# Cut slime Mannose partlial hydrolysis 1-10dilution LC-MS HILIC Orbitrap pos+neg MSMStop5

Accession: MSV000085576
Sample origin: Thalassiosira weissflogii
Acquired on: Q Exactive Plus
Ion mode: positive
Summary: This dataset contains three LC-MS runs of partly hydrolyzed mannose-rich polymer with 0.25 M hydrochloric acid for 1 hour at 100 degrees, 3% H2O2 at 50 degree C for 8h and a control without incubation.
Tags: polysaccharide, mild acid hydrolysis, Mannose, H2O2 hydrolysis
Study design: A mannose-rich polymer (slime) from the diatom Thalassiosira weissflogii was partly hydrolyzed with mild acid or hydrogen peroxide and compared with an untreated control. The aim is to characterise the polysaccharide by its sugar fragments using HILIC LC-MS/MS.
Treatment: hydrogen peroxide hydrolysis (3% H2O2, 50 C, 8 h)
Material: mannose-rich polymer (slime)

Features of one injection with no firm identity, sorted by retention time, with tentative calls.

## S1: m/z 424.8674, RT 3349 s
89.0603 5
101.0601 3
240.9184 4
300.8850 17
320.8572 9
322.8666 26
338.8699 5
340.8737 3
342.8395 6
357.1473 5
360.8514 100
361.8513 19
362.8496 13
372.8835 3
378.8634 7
Likely inorganic or metal-containing ion. (p = 0.80)

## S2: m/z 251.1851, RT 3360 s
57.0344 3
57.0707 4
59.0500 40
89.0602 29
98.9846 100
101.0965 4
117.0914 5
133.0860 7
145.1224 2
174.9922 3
The ion is C12H27O5+. Some main peaks are unassigned, so the spectrum may be mixed.

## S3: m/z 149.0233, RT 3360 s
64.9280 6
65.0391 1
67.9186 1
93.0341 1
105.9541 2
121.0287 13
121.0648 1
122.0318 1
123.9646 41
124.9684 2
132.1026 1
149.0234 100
The ion is C8H5O3+.

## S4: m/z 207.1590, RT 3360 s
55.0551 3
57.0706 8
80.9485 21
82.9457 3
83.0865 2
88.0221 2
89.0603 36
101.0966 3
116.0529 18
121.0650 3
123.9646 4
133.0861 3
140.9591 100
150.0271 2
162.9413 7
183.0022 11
The ion is C10H23O4+. Some main peaks are unassigned, so the spectrum may be mixed.

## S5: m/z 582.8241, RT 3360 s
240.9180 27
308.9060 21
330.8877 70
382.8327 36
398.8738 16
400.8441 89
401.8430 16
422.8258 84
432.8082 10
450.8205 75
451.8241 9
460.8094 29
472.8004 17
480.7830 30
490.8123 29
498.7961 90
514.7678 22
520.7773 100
Likely inorganic or metal-containing ion. (p = 0.80)

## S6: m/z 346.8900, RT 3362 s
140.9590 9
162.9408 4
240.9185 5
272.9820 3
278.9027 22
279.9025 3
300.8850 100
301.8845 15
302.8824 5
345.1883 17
Likely salt cluster ion: C4H5O8ClNa4K+. (p = 0.68)

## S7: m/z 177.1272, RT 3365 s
58.0658 1
59.0499 27 C3H7O+
60.0532 1
88.0220 10
91.0546 1
98.9845 25
107.9670 1
117.0701 1 C9H9+
119.0492 3 C8H7O+
119.0856 8 C9H11+
121.0648 4 C8H9O+
131.0855 2 C10H11+
140.0246 1
149.0231 5
149.0962 3 C10H13O+
159.1169 10 C12H15+
161.0962 11 C11H13O+
177.1274 100 C12H17O+ (precursor)
Likely formula C12H16O ([M+H]+, ion C12H17O+). (p = 0.89)

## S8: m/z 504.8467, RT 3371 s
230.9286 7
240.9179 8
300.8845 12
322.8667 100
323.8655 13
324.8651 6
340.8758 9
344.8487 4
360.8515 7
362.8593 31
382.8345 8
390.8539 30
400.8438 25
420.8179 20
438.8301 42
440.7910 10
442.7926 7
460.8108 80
Likely inorganic or metal-containing ion. (p = 0.80)

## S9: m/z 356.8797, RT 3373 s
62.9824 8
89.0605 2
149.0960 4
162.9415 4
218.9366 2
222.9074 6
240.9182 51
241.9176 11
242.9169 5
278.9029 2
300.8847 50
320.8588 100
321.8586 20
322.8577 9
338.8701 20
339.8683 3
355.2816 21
Likely inorganic or metal-containing ion. (p = 0.80)

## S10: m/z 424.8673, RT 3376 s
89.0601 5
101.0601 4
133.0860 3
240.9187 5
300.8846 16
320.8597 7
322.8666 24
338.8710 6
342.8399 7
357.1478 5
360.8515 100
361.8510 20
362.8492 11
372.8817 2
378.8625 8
Likely inorganic or metal-containing ion. (p = 0.80)

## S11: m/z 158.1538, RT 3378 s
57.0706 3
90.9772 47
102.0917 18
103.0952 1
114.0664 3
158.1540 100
Likely formula C9H19NO ([M+H]+, ion C9H20NO+).

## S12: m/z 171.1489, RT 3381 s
67.0548 1
72.0451 18 C3H6NO+
83.0861 4 C6H11+
89.0714 47 C3H9N2O+
90.0747 2
93.0702 1
107.0859 2
109.1014 4 C8H13+
125.0965 2 C8H13O+
153.0910 2
171.1492 100 C9H19N2O+ (precursor)
[M+H]+ of C9H18N2O; best candidate, uncertain: 3-Cyclohexyl-1,1-dimethylurea, CN(C)C(=O)NC1CCCCC1. (p = 0.65).
Structure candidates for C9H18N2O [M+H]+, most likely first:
3-Cyclohexyl-1,1-dimethylurea, CN(C)C(=O)NC1CCCCC1: 0.65
other: 0.35

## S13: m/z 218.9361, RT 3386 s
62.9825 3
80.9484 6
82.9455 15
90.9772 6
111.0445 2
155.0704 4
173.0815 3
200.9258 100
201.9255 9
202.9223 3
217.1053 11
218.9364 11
Likely inorganic or metal-containing ion. (p = 0.80)

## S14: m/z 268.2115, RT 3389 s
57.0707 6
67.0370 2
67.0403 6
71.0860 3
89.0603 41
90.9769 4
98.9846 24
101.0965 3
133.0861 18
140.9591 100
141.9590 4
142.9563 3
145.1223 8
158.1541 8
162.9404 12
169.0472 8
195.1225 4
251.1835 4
The ion is C12H30NO5+. Some main peaks are unassigned, so the spectrum may be mixed.

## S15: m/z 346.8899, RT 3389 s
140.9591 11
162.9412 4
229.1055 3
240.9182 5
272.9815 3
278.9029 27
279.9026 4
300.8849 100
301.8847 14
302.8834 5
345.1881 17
Likely salt cluster ion: C4H5O8ClNa4K+. (p = 0.68)

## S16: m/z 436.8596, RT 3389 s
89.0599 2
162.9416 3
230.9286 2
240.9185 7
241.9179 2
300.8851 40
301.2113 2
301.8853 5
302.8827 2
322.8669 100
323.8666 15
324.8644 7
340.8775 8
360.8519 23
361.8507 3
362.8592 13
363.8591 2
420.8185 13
Likely inorganic or metal-containing ion. (p = 0.80)

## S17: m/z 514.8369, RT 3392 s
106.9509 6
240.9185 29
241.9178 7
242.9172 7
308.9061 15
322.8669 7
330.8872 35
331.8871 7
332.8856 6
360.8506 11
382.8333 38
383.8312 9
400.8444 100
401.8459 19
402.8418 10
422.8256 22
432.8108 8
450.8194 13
Likely inorganic or metal-containing ion. (p = 0.80)

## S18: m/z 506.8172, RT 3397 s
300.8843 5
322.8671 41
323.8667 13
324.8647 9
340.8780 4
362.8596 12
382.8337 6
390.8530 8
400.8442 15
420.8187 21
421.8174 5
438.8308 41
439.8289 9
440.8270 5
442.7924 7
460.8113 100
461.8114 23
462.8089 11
Likely inorganic or metal-containing ion. (p = 0.80)

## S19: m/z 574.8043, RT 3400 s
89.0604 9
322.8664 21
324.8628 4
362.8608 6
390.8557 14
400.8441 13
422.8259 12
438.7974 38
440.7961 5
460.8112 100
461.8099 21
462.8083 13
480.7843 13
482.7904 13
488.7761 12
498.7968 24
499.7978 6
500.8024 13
Likely inorganic or metal-containing ion. (p = 0.65)

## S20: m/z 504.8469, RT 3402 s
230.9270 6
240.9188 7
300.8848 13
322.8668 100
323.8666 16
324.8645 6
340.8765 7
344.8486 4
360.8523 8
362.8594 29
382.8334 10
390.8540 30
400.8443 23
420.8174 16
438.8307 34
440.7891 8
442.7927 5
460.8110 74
Likely inorganic or metal-containing ion. (p = 0.80)

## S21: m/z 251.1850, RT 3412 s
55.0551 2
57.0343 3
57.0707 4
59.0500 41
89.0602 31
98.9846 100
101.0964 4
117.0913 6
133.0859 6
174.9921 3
The ion is C12H27O5+. Some main peaks are unassigned, so the spectrum may be mixed.

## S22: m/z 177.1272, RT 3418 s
58.0659 1
59.0499 29 C3H7O+
88.0220 10
89.0602 2
91.0544 1 C7H7+
98.9846 23
107.0861 1
107.9669 1
117.0701 1
119.0492 2 C8H7O+
119.0859 9 C9H11+
121.0647 3 C8H9O+
131.0857 3 C10H11+
149.0231 3
149.0963 4 C10H13O+
159.1170 9 C12H15+
161.0961 12 C11H13O+
177.1274 100 C12H17O+ (precursor)
Likely formula C12H16O ([M+H]+, ion C12H17O+). (p = 0.89)

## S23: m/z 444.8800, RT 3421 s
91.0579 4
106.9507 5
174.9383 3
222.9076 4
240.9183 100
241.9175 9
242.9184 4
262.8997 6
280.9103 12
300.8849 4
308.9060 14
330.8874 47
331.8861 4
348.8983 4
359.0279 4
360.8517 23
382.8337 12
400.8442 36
Likely inorganic or metal-containing ion. (p = 0.80)

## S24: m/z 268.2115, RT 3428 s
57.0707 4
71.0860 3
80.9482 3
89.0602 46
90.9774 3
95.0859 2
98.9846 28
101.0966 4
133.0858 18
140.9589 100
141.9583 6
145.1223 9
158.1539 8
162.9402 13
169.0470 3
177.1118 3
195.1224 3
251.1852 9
The ion is C12H30NO5+. Some main peaks are unassigned, so the spectrum may be mixed.

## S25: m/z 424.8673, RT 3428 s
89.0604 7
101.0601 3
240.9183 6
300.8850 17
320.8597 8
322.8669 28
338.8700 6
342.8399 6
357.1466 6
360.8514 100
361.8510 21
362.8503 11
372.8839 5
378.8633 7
Likely inorganic or metal-containing ion. (p = 0.80)
